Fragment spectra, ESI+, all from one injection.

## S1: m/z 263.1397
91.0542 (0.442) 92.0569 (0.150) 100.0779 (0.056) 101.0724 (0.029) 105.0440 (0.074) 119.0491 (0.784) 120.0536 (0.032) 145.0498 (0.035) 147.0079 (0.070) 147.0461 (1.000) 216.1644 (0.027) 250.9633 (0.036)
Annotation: Ion C14H19N2O3+, likely [M+H]+ of C14H18N2O3; structure open. Observed at 111 s.
Assigned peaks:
m/z 91.0542 C7H7+
m/z 105.0440 C6H5N2+
m/z 119.0491 C8H7O+

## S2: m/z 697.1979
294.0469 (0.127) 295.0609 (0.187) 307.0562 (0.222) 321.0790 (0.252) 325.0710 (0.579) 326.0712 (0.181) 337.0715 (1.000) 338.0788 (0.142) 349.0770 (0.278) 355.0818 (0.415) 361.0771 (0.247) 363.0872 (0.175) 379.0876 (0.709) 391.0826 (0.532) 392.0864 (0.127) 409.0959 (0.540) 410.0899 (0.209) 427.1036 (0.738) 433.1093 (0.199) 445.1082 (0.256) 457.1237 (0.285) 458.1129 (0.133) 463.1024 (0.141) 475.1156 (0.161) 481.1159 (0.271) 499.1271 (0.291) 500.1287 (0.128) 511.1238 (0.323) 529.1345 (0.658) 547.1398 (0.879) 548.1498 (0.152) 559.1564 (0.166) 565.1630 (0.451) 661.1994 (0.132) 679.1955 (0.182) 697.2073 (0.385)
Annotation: Ion C31H37O18+, likely [M+H]+ of C31H36O18; structure open. This scan alone may not settle the call. Observed at 113 s.
Assigned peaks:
m/z 295.0609 C17H11O5+
m/z 325.0710 C18H13O6+
m/z 337.0715 C19H13O6+
m/z 349.0770 C13H17O11+
m/z 355.0818 C19H15O7+
m/z 361.0771 C14H17O11+
m/z 363.0872 C21H15O6+
m/z 379.0876 C14H19O12+
m/z 391.0826 C15H19O12+
m/z 433.1093 C21H21O10+
m/z 457.1237 C16H25O15+
m/z 481.1159 C18H25O15+
m/z 511.1238 C19H27O16+
m/z 547.1398 C26H27O13+
m/z 559.1564 C20H31O18+

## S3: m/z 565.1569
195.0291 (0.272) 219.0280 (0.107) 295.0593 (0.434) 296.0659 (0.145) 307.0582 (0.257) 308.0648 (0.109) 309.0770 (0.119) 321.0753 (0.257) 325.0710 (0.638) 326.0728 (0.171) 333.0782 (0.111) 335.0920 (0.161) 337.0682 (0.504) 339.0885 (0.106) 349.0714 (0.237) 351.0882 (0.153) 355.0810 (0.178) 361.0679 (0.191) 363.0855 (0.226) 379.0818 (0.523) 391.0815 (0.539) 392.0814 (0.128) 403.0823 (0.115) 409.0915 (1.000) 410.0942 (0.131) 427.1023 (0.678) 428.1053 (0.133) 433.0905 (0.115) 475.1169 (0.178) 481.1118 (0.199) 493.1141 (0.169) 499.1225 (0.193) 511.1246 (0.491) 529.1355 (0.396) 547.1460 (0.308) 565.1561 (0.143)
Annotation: Ion formula C26H29O14+; adduct and structure open. Likely class: Flavonoids. Observed at 119 s.
Assigned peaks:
m/z 195.0291 C9H7O5+
m/z 219.0280 C11H7O5+
m/z 295.0593 C17H11O5+
m/z 307.0582 C18H11O5+
m/z 309.0770 C18H13O5+
m/z 321.0753 C19H13O5+
m/z 325.0710 C18H13O6+
m/z 333.0782 C13H17O10+
m/z 335.0920 C20H15O5+
m/z 337.0682 C19H13O6+
m/z 355.0810 C19H15O7+
m/z 403.0823 C23H15O7+
m/z 427.1023 C22H19O9+
m/z 433.0905 C24H17O8+
m/z 481.1118 C25H21O10+ (loss of CH8O4)
m/z 493.1141 C26H21O10+ (loss of H8O4)
m/z 499.1225 C25H23O11+ (loss of CH6O3)
m/z 511.1246 C26H23O11+ (loss of 3 H2O)
m/z 529.1355 C26H25O12+ (loss of 2 H2O)
m/z 547.1460 C26H27O13+ (loss of H2O)
m/z 565.1561 C26H29O14+ (precursor)

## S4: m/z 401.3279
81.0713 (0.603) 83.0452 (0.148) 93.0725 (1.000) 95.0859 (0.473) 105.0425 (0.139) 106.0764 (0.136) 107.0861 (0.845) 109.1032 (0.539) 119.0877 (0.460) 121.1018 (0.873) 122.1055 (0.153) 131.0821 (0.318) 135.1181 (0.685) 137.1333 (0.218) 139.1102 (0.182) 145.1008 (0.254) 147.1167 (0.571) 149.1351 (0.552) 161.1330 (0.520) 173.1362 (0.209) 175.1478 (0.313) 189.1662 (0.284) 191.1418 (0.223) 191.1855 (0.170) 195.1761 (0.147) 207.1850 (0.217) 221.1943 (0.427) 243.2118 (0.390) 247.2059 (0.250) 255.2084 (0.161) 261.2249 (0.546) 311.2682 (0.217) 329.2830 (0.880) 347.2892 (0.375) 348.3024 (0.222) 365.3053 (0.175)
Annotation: Ion formula probably C23H45O5+. Observed at 142 s.
Assigned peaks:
m/z 81.0713 C6H9+
m/z 95.0859 C7H11+
m/z 107.0861 C8H11+
m/z 121.1018 C9H13+
m/z 135.1181 C10H15+
m/z 137.1333 C10H17+
m/z 139.1102 C9H15O+
m/z 145.1008 C11H13+
m/z 147.1167 C11H15+
m/z 161.1330 C12H17+
m/z 175.1478 C13H19+
m/z 191.1418 C13H19O+
m/z 195.1761 C13H23O+
m/z 329.2830 C23H37O+ (loss of H8O4)
m/z 365.3053 C23H41O3+ (loss of 2 H2O)
Chance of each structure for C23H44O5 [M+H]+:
CCCCCCCCC=CCCCCCCCC(=O)OCC(CO)(CO)CO, p=0.34
not listed, p=0.66

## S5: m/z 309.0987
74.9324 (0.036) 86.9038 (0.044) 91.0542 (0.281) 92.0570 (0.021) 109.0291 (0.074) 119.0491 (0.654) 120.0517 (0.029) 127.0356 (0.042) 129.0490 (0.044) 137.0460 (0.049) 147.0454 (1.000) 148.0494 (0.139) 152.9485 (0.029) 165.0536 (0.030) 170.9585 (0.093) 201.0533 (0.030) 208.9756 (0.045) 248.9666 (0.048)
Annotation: [M+H-H2O]+ of C15H18O8; a weak lead is O=C(C=Cc1ccc(O)cc1)OC1C(O)OC(CO)C(O)C1O or something close to it. Likely class: Cinnamic acids and derivatives. Observed at 151 s.
Assigned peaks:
m/z 91.0542 C7H7+
m/z 109.0291 C6H5O2+
m/z 119.0491 C8H7O+
m/z 137.0460 C4H9O5+
m/z 147.0454 C9H7O2+

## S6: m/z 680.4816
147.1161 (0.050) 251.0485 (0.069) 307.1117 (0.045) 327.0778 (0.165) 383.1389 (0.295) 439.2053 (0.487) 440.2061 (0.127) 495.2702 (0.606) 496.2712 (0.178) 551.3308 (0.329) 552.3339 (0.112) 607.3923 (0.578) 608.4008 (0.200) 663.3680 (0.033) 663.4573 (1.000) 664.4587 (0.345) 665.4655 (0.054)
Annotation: [M+NH4]+ of C42H63O4P, probably Tris(2,4-di-tert-butylphenyl)phosphate, CC(C)(C)c1ccc(OP(=O)(Oc2ccc(C(C)(C)C)cc2C(C)(C)C)Oc2ccc(C(C)(C)C)cc2C(C)(C)C)c(C(C)(C)C)c1. Observed at 414 s.
Assigned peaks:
m/z 147.1161 C11H15+
m/z 383.1389 C22H24O4P+
m/z 439.2053 C26H32O4P+
m/z 495.2702 C30H40O4P+
m/z 551.3308 C34H48O4P+
m/z 607.3923 C38H56O4P+ (loss of C4H11N)
m/z 663.4573 C42H64O4P+ (loss of NH3)
Chance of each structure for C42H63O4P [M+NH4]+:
Tris(2,4-di-tert-butylphenyl)phosphate, CC(C)(C)c1ccc(OP(=O)(Oc2ccc(C(C)(C)C)cc2C(C)(C)C)Oc2ccc(C(C)(C)C)cc2C(C)(C)C)c(C(C)(C)C)c1, p=0.84
not listed, p=0.16

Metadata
MS platform: Maxis II HD Bruker q-TOF
Run type: standard
Material: 3-chloro-2-hydroxy-6-(4-hydroxy-2-methoxy-6-methoxycarbonylphenoxy)-4-methylbenzoic acid
Data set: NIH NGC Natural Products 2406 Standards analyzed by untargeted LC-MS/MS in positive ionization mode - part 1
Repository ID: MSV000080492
